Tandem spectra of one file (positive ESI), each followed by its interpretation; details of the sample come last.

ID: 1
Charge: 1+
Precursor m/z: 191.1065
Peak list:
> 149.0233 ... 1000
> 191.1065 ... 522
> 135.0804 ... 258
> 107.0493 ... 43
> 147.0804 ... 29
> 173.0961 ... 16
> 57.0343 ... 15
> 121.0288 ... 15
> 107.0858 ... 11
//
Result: The ion is C12H15O2+. This ion alone may not settle the call. Much of the strong signal is not assigned to this ion. Retention 233 s. Energy setting: 30.

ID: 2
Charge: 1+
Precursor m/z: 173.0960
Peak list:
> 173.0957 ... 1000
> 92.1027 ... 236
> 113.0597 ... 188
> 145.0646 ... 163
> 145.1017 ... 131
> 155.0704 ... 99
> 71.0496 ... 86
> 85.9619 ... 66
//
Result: Ion formula probably C12H13O+. May be an in-source fragment. The spectrum may be mixed. Retention 234 s. Energy setting: 30.

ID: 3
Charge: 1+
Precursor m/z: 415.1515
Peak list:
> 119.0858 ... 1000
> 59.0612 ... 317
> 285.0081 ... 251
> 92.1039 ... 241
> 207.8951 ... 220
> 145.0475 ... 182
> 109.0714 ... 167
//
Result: The ion is C21H28KO6+. This ion alone may not settle the call. Much of the strong signal is not assigned to this ion. The spectrum may be mixed. Retention 242 s. Energy setting: 30.

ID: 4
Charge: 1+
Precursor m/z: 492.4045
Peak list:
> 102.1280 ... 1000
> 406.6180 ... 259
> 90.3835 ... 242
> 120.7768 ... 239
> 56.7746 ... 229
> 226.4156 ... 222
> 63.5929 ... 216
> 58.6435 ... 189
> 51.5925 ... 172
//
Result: Ion formula probably C30H54NO4+. This scan alone may not settle the call. Much of the strong signal is not assigned to this ion. Retention 245 s. Energy setting: 30.

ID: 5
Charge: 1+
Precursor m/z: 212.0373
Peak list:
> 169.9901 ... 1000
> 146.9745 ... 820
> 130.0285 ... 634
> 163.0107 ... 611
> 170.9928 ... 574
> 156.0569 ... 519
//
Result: Probably not a sample metabolite as such: iron adduct ion, FeC8H14NO2+. This scan alone may not settle the call. Confidence 0.70. The spectrum may be mixed. Retention 249 s. Energy setting: 30.

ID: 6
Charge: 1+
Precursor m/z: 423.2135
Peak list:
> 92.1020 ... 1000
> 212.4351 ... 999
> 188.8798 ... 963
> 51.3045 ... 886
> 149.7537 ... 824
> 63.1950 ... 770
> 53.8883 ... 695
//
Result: The ion is C24H32NaO5+. This ion alone may not settle the call. Much of the strong signal is not assigned to this ion. Retention 244 s. Energy setting: 30.

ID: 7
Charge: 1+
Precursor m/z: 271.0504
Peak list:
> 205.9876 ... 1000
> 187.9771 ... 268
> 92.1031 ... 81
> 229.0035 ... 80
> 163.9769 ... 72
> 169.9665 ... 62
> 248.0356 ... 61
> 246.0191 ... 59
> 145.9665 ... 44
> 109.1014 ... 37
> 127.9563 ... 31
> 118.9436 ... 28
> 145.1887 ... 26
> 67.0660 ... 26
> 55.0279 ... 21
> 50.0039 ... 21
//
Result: Likely inorganic or metal-containing ion. Confidence 0.80. Retention 246 s. Energy setting: 30.

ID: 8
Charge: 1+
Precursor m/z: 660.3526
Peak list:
> 135.0802 ... 1000 C9H11O+
> 173.0962 ... 347 C12H13O+
> 209.1170 ... 336 C12H17O3+
> 105.9408 ... 306
> 92.9890 ... 258
> 51.9359 ... 212
//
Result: Ion formula probably C39H50NO8+. This ion alone may not settle the call. Confidence 0.53. Retention 232 s. Energy setting: 30.

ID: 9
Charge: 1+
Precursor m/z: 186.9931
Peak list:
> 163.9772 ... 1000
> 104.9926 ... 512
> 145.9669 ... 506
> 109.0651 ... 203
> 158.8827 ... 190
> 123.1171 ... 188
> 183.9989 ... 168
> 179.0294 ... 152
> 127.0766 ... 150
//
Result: Likely inorganic or metal-containing ion. This scan alone may not settle the call. Confidence 0.78. The spectrum may be mixed. Retention 248 s. Energy setting: 30.

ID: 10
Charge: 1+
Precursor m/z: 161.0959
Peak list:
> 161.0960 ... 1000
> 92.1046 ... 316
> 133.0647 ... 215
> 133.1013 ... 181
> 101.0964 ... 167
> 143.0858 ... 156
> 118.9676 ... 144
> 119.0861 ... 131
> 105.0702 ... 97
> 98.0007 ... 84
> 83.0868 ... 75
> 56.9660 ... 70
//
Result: The ion is C11H13O+. The spectrum may be mixed. Retention 246 s. Energy setting: 30.

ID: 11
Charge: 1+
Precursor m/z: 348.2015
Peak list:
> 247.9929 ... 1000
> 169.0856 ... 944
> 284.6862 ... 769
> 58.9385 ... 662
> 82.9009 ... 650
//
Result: Ion formula probably C16H30NO7+. Much of the strong signal is not assigned to this ion. Retention 241 s. Energy setting: 30.

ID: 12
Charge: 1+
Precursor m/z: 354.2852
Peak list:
> 103.0758 ... 1000 C5H11O2+
> 58.8539 ... 182
> 59.0502 ... 163 C3H7O+
> 347.6916 ... 140
> 82.4312 ... 139
> 51.2304 ... 134
> 124.7955 ... 121
> 62.7480 ... 118
> 62.5520 ... 110
//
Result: Ion formula probably C17H40NO6+. This scan alone may not settle the call. Confidence 0.79. Retention 240 s. Energy setting: 30.

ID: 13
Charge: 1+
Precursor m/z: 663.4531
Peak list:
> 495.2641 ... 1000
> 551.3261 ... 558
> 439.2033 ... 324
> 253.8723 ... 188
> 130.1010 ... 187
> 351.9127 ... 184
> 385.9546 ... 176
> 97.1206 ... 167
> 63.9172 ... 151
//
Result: The ion is C42H64O4P+. This scan alone may not settle the call. Retention 245 s. Energy setting: 30.

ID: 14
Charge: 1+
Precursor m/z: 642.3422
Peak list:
> 191.1065 ... 1000 C12H15O2+
> 92.1045 ... 449
> 135.0804 ... 384 C9H11O+
> 112.0787 ... 274
> 242.2911 ... 250
> 51.9849 ... 195
//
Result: Ion C39H48NO7+, likely [M+NH4]+ of C39H44O7; structure open. Likely class: Benzene and substituted derivatives. Confidence 0.84. Retention 245 s. Energy setting: 30.
Possible structures for C39H44O7 [M+NH4]+ (probability): CC(C)(c1ccc(OCC(O)COc2ccc(C(C)(C)c3ccc(OCC4CO4)cc3)cc2)cc1)c1ccc(OCC2CO2)cc1 (0.30) | something else (0.70)

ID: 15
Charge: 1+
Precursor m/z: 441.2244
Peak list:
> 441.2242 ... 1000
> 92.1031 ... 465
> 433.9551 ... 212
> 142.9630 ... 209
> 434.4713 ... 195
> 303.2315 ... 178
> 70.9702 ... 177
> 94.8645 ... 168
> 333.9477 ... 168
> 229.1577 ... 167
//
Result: The ion is C24H34NaO6+. This ion alone may not settle the call. Much of the strong signal is not assigned to this ion. Retention 241 s. Energy setting: 30.

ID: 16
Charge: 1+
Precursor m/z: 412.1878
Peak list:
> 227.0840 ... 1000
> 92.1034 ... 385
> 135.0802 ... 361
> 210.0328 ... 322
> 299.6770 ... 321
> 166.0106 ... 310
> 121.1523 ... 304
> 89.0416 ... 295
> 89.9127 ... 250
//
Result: Ion formula probably C21H31ClNO5+. Retention 243 s. Energy setting: 30.

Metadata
Source: Homo sapiens
Instrument: Thermo Q Exactive Orbitrap
Study design: Human CD34+ derived erythroid cells were CRISPR edited to delete GLUT1 (SLC2A1) or given a non-targeting guide, then differentiated into reticulocytes. Metabolomics and lipidomics were run to find metabolic changes from GLUT1 absence.
Method: lipidomics, positive mode
Material: cultured CD34+-derived reticulocytes
Extract: MeOH:MeCN:H2O (5:3:2)
Study: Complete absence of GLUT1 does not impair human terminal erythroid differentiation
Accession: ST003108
